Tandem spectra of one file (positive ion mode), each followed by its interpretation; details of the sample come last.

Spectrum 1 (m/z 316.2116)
intense, >30%: 159.065 [C7H11O4+], 216.123 [C10H18NO4+], 316.212 [precursor]
moderate, 5-30%: 70.066 [C4H8N+], 84.081 [C5H10N+], 85.066 [C5H9O+], 86.097 [C5H12N+], 99.044 [C5H7O2+], 102.092 [C5H12NO+], 115.039 [C5H7O3+], 157.098, 176.092 [C7H14NO4+], 185.093, 229.155
faint, <5%: 81.070, 123.117 [C9H15+]
Tentatively COC(=O)CCC(=O)OCCN1C(C)(C)CC(O)CC1(C)C (C16H29NO5, [M+H]+). Retention 7.3 min.
Candidates for C16H29NO5 [M+H]+, with the chance of each: 53% COC(=O)CCC(=O)OCCN1C(C)(C)CC(O)CC1(C)C; 4% C=C(CC(=O)OC)OOCCN1C(C)(C)CC(O)CC1(C)C; 43% not listed

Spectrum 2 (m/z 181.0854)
intense, >30%: 181.086 [precursor]
moderate, 5-30%: 79.055 [C6H7+], 81.071 [C6H9+], 93.070 [C7H9+ (C3H4O3 lost)], 95.086 [C7H11+ (C3H2O3 lost)], 97.065 [C6H9O+ (C4H4O2 lost)], 107.086 [C8H11+ (C2H2O3 lost)], 111.081 [C7H11O+ (C3H2O2 lost)], 116.972, 123.042, 125.060 [C7H9O2+ (C3H4O lost)], 135.081 [C9H11O+ (CH2O2 lost)], 135.117, 139.075 [C8H11O2+ (C2H2O lost)], 140.068
faint, <5%: 91.055 [C7H7+ (C3H6O3 lost)], 111.044 [C6H7O2+ (C4H6O lost)], 146.020
C10H13O3+; most likely C10H12O3 as [M+H]+. No structure assigned. Retention 7.4 min.
Candidates for C10H12O3 [M+H]+, with the chance of each: 11% Anisyl acetate, COc1ccc(COC(C)=O)cc1; 11% Ethyl (R)-(-)-mandelate, CCOC(=O)C(O)c1ccccc1; 78% not listed

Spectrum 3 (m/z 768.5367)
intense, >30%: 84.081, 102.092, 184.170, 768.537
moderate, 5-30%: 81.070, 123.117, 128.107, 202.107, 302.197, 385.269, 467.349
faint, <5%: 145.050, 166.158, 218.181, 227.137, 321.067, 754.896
Fragments with one fitting formula: 128.107 C7H14NO+, 123.117 C9H15+, 102.092 C5H12NO+, 84.081 C5H10N+, 81.070 C6H9+. Retention 7.5 min.

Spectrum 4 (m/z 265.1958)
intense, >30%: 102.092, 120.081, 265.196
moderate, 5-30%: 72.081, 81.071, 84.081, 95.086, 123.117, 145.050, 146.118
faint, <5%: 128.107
Fragments with one fitting formula: 146.118 C7H16NO2+, 102.092 C5H12NO+, 95.086 C7H11+, 81.071 C6H9+. Retention 7.5 min.

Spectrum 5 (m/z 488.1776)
intense, >30%: 289.130, 401.145, 470.168 [C22H24N5O7+ (H2O lost)], 488.178 [precursor]
moderate, 5-30%: 84.045 [C4H6NO+], 108.056 [C5H6N3+], 215.107 [C14H15O2+], 243.125 [C13H15N4O+], 244.109 [C13H14N3O2+], 272.104 [C14H14N3O3+], 331.142 [C16H19N4O4+], 355.141 [C18H19N4O4+], 359.135 [C17H19N4O5+], 373.152 [C18H21N4O5+], 383.136 [C19H19N4O5+], 400.160, 424.161 [C21H22N5O5+ (CH2O2 + H2O lost)], 442.170
Ion formula probably C22H26N5O8+. Retention 7.6 min.

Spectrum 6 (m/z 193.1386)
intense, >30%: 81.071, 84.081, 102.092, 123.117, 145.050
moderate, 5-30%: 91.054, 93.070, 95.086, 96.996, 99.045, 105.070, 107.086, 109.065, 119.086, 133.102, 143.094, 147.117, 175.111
Fragments with one fitting formula: 102.092 C5H12NO+. Retention 7.6 min.

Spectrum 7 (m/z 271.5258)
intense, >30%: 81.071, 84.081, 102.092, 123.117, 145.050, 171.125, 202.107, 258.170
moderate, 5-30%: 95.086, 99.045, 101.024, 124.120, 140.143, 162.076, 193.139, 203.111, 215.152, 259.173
Unknown. Retention 7.6 min.

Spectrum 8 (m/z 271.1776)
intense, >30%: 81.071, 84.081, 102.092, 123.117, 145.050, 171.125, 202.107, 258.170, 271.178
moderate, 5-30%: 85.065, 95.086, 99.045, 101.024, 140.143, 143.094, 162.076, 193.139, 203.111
Fragments with one fitting formula: 140.143 C9H18N+, 123.117 C9H15+, 102.092 C5H12NO+, 95.086 C7H11+, 85.065 C5H9O+, 84.081 C5H10N+, 81.071 C6H9+. Retention 7.6 min.

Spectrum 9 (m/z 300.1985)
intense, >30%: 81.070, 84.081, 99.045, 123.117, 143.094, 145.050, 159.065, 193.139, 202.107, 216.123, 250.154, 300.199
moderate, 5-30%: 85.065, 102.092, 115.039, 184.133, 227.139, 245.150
Fragments with one fitting formula: 123.117 C9H15+, 102.092 C5H12NO+, 99.045 C5H7O2+, 85.065 C5H9O+, 84.081 C5H10N+, 81.070 C6H9+. Retention 7.7 min.

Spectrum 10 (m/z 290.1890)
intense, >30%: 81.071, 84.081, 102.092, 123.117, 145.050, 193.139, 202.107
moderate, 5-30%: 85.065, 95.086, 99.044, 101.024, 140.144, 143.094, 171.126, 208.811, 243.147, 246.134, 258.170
Fragments with one fitting formula: 140.144 C9H18N+, 123.117 C9H15+, 102.092 C5H12NO+, 99.044 C5H7O2+, 95.086 C7H11+, 85.065 C5H9O+, 84.081 C5H10N+, 81.071 C6H9+. Retention 7.7 min.

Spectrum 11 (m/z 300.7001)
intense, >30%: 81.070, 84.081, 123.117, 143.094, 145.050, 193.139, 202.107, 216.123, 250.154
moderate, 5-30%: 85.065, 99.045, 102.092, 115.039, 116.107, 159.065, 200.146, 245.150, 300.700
Fragments with one fitting formula: 99.045 C5H7O2+, 85.065 C5H9O+, 84.081 C5H10N+, 81.070 C6H9+. Retention 7.7 min.

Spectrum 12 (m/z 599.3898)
intense, >30%: 84.081 [C5H10N+], 102.092 [C5H12NO+], 184.170 [C11H22NO+], 216.123 [C10H18NO4+], 599.390 [precursor]
moderate, 5-30%: 81.071 [C6H9+], 99.044 [C5H7O2+], 115.039 [C5H7O3+], 116.107 [C6H14NO+], 123.117 [C9H15+], 145.049 [C6H9O4+], 159.065 [C7H11O4+], 166.159 [C11H20N+], 202.108 [C9H16NO4+], 285.180, 298.201 [C16H28NO4+], 385.271 [C20H37N2O5+]
faint, <5%: 126.055 [C6H8NO2+]
Ion formula probably C31H55N2O9+. Retention 7.7 min.

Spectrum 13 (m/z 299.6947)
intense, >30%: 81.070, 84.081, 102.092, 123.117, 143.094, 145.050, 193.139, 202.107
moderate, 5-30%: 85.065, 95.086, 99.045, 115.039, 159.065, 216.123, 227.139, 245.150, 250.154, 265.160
Fragments with one fitting formula: 99.045 C5H7O2+, 95.086 C7H11+, 85.065 C5H9O+, 84.081 C5H10N+, 81.070 C6H9+. Retention 7.7 min.

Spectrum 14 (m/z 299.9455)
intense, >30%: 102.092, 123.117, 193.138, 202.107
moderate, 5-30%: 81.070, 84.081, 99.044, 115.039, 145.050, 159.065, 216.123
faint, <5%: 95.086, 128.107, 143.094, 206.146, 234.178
Fragments with one fitting formula: 99.044 C5H7O2+, 84.081 C5H10N+, 81.070 C6H9+. Retention 7.8 min.

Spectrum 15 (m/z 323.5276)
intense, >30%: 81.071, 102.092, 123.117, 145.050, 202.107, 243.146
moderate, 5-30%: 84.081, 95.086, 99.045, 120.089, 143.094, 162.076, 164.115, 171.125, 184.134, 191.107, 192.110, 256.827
Fragments with one fitting formula: 123.117 C9H15+, 102.092 C5H12NO+, 99.045 C5H7O2+, 95.086 C7H11+, 84.081 C5H10N+. Retention 7.8 min.

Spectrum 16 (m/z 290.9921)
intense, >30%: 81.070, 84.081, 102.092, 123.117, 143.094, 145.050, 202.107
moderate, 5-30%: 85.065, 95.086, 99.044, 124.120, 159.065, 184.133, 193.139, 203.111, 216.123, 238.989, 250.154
Fragments with one fitting formula: 99.044 C5H7O2+, 85.065 C5H9O+, 84.081 C5H10N+, 81.070 C6H9+. Retention 7.8 min.

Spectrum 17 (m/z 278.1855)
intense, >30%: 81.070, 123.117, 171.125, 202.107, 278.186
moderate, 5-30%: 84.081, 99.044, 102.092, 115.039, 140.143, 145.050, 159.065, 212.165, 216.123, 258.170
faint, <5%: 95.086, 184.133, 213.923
Fragments with one fitting formula: 140.143 C9H18N+, 123.117 C9H15+, 102.092 C5H12NO+, 99.044 C5H7O2+, 84.081 C5H10N+, 81.070 C6H9+. Retention 7.8 min.

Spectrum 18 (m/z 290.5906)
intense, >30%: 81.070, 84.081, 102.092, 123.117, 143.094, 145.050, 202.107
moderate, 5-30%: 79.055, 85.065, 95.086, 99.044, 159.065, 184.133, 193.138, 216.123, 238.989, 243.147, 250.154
Fragments with one fitting formula: 85.065 C5H9O+, 84.081 C5H10N+, 81.070 C6H9+, 79.055 C6H7+. Retention 7.8 min.

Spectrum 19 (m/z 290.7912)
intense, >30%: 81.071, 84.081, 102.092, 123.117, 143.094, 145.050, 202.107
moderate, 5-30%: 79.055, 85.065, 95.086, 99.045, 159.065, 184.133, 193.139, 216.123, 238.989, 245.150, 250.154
Fragments with one fitting formula: 85.065 C5H9O+, 84.081 C5H10N+, 81.071 C6H9+, 79.055 C6H7+. Retention 7.8 min.

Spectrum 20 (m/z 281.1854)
intense, >30%: 81.070 [C6H9+], 84.081 [C5H10N+], 99.045 [C5H7O2+], 123.117 [C9H15+], 143.094, 145.050, 171.125, 202.107, 216.123
moderate, 5-30%: 85.065 [C5H9O+], 95.086 [C7H11+], 102.092 [C5H12NO+], 140.143 [C9H18N+], 159.065, 220.060, 221.064, 250.154, 258.171
Ion formula probably C15H25N2O3+. The call may need more than this one scan. Retention 7.9 min.

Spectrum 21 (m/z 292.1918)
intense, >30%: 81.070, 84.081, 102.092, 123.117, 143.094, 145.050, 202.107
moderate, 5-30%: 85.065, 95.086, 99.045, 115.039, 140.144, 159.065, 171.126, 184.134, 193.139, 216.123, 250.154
Fragments with one fitting formula: 140.144 C9H18N+, 123.117 C9H15+, 115.039 C5H7O3+, 102.092 C5H12NO+, 99.045 C5H7O2+, 95.086 C7H11+, 85.065 C5H9O+, 84.081 C5H10N+, 81.070 C6H9+. Retention 7.9 min.

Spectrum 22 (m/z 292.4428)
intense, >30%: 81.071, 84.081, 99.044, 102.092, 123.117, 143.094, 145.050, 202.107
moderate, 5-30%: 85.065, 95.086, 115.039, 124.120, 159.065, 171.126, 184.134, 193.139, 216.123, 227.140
Fragments with one fitting formula: 85.065 C5H9O+, 84.081 C5H10N+, 81.071 C6H9+. Retention 7.9 min.

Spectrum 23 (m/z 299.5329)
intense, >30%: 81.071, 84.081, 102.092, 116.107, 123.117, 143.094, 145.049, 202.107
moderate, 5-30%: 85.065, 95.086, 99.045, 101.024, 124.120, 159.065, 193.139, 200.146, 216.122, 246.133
Fragments with one fitting formula: 99.045 C5H7O2+, 95.086 C7H11+, 85.065 C5H9O+, 84.081 C5H10N+, 81.071 C6H9+. Retention 7.9 min.

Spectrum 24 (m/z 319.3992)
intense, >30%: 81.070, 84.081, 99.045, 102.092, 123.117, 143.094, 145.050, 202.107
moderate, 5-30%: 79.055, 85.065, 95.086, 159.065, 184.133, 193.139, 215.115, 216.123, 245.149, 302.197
Fragments with one fitting formula: 102.092 C5H12NO+, 99.045 C5H7O2+, 95.086 C7H11+, 85.065 C5H9O+, 84.081 C5H10N+, 81.070 C6H9+, 79.055 C6H7+. Retention 8.0 min.

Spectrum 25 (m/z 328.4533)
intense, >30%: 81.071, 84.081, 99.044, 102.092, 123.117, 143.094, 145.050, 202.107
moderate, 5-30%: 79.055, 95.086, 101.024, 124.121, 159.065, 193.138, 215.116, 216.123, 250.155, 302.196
Fragments with one fitting formula: 123.117 C9H15+, 102.092 C5H12NO+, 101.024 C4H5O3+, 99.044 C5H7O2+, 95.086 C7H11+, 84.081 C5H10N+, 81.071 C6H9+, 79.055 C6H7+. Retention 8.0 min.

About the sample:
Mass spectrometer: Q Exactive
This injection: run type: medium control; extract: methanol
Dataset: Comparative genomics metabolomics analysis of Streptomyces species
